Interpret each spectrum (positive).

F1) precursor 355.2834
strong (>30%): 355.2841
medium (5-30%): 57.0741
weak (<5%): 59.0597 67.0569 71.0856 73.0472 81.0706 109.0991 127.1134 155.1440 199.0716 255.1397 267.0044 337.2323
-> Tentative composition C21H39O4+. This scan alone may not settle the call. tR 3.1 min.

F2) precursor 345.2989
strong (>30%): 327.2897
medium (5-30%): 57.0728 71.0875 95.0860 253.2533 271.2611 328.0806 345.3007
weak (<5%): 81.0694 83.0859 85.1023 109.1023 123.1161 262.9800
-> A weak lead: MG 17:0, C20H40O4, [M+H]+. Estimated probability 0.62. tR 3.1 min.
Peak assignments: 85.1023: C6H13+ | 95.0860: C7H11+ | 253.2533: C17H33O+ (C3H8O3 lost) | 327.2897: C20H39O3+ (H2O lost) | 345.3007: C20H41O4+ precursor

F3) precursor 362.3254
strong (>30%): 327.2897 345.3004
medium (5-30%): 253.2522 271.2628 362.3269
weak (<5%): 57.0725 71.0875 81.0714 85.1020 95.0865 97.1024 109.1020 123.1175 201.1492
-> Probably MG 17:0, C20H40O4, as [M+NH4]+. Estimated probability 0.83. tR 3.2 min.
Peak assignments: 95.0865: C7H11+ | 253.2522: C17H33O+ | 271.2628: C17H35O2+ (C3H9NO2 lost) | 327.2897: C20H39O3+ (H2O + NH3 lost) | 345.3004: C20H41O4+ (NH3 lost) | 362.3269: C20H44NO4+ precursor

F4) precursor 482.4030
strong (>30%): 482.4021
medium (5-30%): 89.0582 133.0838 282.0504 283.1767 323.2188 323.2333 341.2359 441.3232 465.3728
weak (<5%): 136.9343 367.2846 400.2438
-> Tentative composition C25H56NO7+. This spectrum alone may not be enough to confirm it. tR 3.2 min.

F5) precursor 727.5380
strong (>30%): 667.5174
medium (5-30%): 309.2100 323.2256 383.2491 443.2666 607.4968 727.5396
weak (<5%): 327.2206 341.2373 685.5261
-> Neutral losses: C2H4O2 to 667.5174. Tentative formulas, best first: C40H76N2O7P+, score 0.24. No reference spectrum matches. tR 3.2 min.

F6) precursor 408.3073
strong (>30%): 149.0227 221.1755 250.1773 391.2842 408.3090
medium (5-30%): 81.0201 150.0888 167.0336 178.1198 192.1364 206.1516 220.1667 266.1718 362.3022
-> Tentative composition C24H42NO4+. This scan alone may not settle the call. Estimated probability 0.68. tR 3.3 min.
Peak assignments: 149.0227: C8H5O3+ | 167.0336: C8H7O4+ | 221.1755: C11H25O4+ | 391.2842: C24H39O4+ (NH3 lost) | 408.3090: C24H42NO4+ precursor
Chance of each structure for C24H38O4 [M+NH4]+: Bis(2-ethylhexyl) terephthalate, CCCCC(CC)COC(=O)c1ccc(C(=O)OCC(CC)CCCC)cc1: 0.26 | bis(2-ethylhexyl) benzene-1,3-dicarboxylate, CCCCC(CC)COC(=O)c1cccc(C(=O)OCC(CC)CCCC)c1: 0.06 | dioctyl benzene-1,4-dicarboxylate, CCCCCCCCOC(=O)c1ccc(C(=O)OCCCCCCCC)cc1: 0.04 | bis(6-methylheptyl) benzene-1,3-dicarboxylate, CC(C)CCCCCOC(=O)c1cccc(C(=O)OCCCCCC(C)C)c1: 0.03 | something else: 0.61

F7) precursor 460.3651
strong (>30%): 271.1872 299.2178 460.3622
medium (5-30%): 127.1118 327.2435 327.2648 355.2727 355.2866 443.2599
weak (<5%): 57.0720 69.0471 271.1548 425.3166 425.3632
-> Tentative composition C25H50NO6+. This scan alone may not settle the call. tR 3.5 min.

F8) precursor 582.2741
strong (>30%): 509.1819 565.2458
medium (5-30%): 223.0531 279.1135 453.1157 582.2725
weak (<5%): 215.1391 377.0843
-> Tentative composition C29H46NO7P2+. Estimated probability 0.59. tR 3.5 min.
Peak assignments: 565.2458: C29H43O7P2+ (NH3 lost) | 582.2725: C29H46NO7P2+ precursor

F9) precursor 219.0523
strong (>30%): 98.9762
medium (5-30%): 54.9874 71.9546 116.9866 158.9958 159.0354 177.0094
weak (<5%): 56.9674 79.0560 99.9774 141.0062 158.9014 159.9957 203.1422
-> Reads as metal adduct ion. Estimated probability 0.60. tR 3.5 min.

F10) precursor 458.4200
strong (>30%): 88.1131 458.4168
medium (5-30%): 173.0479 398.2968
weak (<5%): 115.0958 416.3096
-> Low-mass fragments fit 88.1131 C5H14N+. Tentative formulas, best first: C27H56NO4+, score 0.50. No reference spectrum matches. tR 3.5 min.

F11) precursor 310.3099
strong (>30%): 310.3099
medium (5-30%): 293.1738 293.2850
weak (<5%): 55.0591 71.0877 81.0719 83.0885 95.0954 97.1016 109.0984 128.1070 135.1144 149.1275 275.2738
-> Composition C20H40NO+; not identified further. tR 3.6 min.

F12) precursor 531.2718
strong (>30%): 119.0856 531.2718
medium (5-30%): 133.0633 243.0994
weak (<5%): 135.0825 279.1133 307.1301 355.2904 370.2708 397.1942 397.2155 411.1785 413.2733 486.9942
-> Tentative composition C33H39O6+. This ion alone may not settle the call. Estimated probability 0.84. tR 3.6 min.
Peak assignments: 119.0856: C9H11+ | 397.1942: C31H25+ | 397.2155: C28H29O2+ | 411.1785: C24H27O6+ | 531.2718: C33H39O6+ precursor

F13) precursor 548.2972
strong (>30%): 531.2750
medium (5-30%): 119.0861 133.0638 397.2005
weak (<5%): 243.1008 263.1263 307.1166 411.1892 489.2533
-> C33H42NO6+; most likely C33H38O6 as [M+NH4]+. No structure assigned. Estimated probability 0.89. tR 3.6 min.
Peak assignments: 119.0861: C9H11+ | 133.0638: C9H9O+ | 263.1263: C15H19O4+ | 307.1166: C16H19O6+ | 397.2005: C24H29O5+ | 531.2750: C33H39O6+ (NH3 lost)

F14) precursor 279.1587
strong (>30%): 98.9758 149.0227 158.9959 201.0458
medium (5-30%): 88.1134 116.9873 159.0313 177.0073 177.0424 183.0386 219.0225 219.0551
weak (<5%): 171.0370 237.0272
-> Probably not a sample metabolite as such: calcium adduct ion, CaC10H27N2O4+. Estimated probability 0.73. tR 3.7 min.

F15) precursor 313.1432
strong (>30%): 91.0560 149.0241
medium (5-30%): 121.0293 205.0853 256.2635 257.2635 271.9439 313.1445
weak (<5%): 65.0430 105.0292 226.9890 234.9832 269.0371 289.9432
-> [M+H]+ of C19H20O4; a weak lead is Benzyl butyl phthalate, CCCCOC(=O)c1ccccc1C(=O)OCc1ccccc1 or something close to it. This spectrum alone may not be enough to confirm it. Estimated probability 0.56. tR 3.7 min.
Peak assignments: 121.0293: C7H5O2+ | 149.0241: C8H5O3+ | 205.0853: C12H13O3+ | 313.1445: C19H21O4+ precursor
Chance of each structure for C19H20O4 [M+H]+: Benzyl butyl phthalate, CCCCOC(=O)c1ccccc1C(=O)OCc1ccccc1: 0.56 | something else: 0.44

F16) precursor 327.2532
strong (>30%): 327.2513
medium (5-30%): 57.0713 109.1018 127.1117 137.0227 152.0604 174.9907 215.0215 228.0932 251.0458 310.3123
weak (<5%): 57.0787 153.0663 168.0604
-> Tentative composition C19H35O4+. This spectrum alone may not be enough to confirm it. tR 3.8 min.

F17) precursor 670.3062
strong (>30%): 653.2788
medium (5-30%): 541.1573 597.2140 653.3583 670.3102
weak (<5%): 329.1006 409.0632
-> Neutral losses: NH3 to 653.2788. Tentative formulas, best first: C32H48NO14+, score 0.61. The first would be C32H44O14 as [M+NH4]+. Under C32H48NO14+: assigned ions: 653.2788 C32H45O14+, 597.2140 C28H37O14+, 541.1573 C24H29O14+. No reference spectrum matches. tR 3.8 min.

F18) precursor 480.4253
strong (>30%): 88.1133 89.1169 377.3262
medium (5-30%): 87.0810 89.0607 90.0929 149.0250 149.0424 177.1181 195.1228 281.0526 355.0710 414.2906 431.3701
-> Tentative composition C26H58NO6+. This spectrum alone may not be enough to confirm it. tR 3.9 min.

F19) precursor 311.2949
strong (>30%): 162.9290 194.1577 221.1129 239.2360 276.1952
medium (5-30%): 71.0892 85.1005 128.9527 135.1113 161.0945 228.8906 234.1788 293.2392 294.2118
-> Low-mass fragments fit 85.1005 C6H13+. No formula scored well. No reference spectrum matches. tR 4.0 min.

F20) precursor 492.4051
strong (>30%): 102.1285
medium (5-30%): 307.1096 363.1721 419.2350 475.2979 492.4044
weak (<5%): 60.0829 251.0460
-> Low-mass fragments fit 102.1285 C6H16N+. Tentative formulas, best first: C30H54NO4+, score 0.25. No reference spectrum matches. tR 4.0 min.

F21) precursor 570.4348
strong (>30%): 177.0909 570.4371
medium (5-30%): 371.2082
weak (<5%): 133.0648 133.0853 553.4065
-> Tentative formulas, best first: C32H60NO7+, score 0.80. Under C32H60NO7+: assigned ions: 371.2082 C19H31O7+, 177.0909 C11H13O2+, 133.0648 C9H9O+. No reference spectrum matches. tR 4.1 min.

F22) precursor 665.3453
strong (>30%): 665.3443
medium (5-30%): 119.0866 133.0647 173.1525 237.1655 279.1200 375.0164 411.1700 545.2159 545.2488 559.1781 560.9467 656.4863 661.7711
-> Low-mass fragments fit 119.0866 C9H11+. No formula scored well. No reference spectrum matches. tR 4.3 min.

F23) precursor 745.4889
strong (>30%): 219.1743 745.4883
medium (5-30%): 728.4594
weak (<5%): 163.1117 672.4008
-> Tentatively CC(C)(C)c1cc(Cn2c(=O)n(Cc3cc(C(C)(C)C)c(O)c(C(C)(C)C)c3)c(=O)n(Cc3cc(C(C)(C)C)c(O)c(C(C)(C)C)c3)c2=O)ccc1O (C44H61N3O6, [M+NH4]+). Estimated probability 0.67. tR 4.3 min.
Peak assignments: 163.1117: C11H15O+ | 219.1743: C15H23O+ | 728.4594: C44H62N3O6+ (NH3 lost) | 745.4883: C44H65N4O6+ precursor
Chance of each structure for C44H61N3O6 [M+NH4]+: CC(C)(C)c1cc(Cn2c(=O)n(Cc3cc(C(C)(C)C)c(O)c(C(C)(C)C)c3)c(=O)n(Cc3cc(C(C)(C)C)c(O)c(C(C)(C)C)c3)c2=O)ccc1O: 0.67 | something else: 0.33

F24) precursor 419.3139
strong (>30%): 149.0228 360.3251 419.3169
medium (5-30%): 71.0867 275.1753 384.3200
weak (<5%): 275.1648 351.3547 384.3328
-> Tentative composition C26H43O4+. This scan alone may not settle the call. Some main peaks are unassigned, so the spectrum may be mixed. tR 4.5 min.

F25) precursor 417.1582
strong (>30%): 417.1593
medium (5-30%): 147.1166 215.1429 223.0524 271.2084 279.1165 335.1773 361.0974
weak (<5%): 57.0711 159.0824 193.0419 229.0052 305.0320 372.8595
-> Tentatively CC(C)(C)c1ccc(OP2OCC3(COP(O)OC3)CO2)c(C(C)(C)C)c1 (C19H30O6P2, [M+H]+). Likely class: Benzene and substituted derivatives. Estimated probability 0.57. tR 4.6 min.
Peak assignments: 147.1166: C11H15+ | 215.1429: C15H19O+ | 223.0524: C11H12O3P+ | 279.1165: C15H20O3P+ | 305.0320: C11H15O6P2+ | 335.1773: C19H28O3P+ (H3O3P lost) | 361.0974: C15H23O6P2+ (C4H8 lost) | 417.1593: C19H31O6P2+ precursor
Chance of each structure for C19H30O6P2 [M+H]+: CC(C)(C)c1ccc(OP2OCC3(COP(O)OC3)CO2)c(C(C)(C)C)c1: 0.57 | something else: 0.43

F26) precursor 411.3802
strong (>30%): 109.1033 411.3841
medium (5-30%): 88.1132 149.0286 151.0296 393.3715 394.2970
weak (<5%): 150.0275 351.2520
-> Tentative composition C26H51O3+. This scan alone may not settle the call. tR 4.6 min.

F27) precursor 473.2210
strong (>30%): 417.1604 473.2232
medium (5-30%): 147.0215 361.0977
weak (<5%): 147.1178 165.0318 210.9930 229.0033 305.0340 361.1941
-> Neutral losses: C4H8 to 417.1604. Tentative formulas, best first: C24H33N4O4S+, score 0.09. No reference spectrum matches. tR 4.7 min.

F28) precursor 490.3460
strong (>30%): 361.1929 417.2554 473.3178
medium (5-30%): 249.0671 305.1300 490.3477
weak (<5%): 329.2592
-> Tentative composition C29H49NO3P+. Estimated probability 0.78. tR 4.7 min.
Peak assignments: 249.0671: C13H14O3P+ | 305.1300: C17H22O3P+ | 361.1929: C21H30O3P+ | 417.2554: C25H38O3P+ (C4H11N lost) | 473.3178: C29H46O3P+ (NH3 lost) | 490.3477: C29H49NO3P+ precursor
Chance of each structure for C29H45O3P [M+NH4]+: bis(2,4-ditert-butylphenyl) methyl phosphite, COP(Oc1ccc(C(C)(C)C)cc1C(C)(C)C)Oc1ccc(C(C)(C)C)cc1C(C)(C)C: 0.30 | CC(C)(C)c1ccc(OP(C)(=O)Oc2ccc(C(C)(C)C)cc2C(C)(C)C)c(C(C)(C)C)c1: 0.11 | something else: 0.59

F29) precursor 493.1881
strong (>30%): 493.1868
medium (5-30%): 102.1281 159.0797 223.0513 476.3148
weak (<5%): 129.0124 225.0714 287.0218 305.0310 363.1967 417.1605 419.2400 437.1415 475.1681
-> Tentative composition C25H35O6P2+. This scan alone may not settle the call. tR 4.7 min.

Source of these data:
Organism: Homo sapiens
Material: vitreous body
Clinical group: proliferative diabetic retinopathy
Method: positive mode
Project: Metabolomics Workbench ST000699 - GNPS - Human vitreous amino acid & lipid analysis
Keywords: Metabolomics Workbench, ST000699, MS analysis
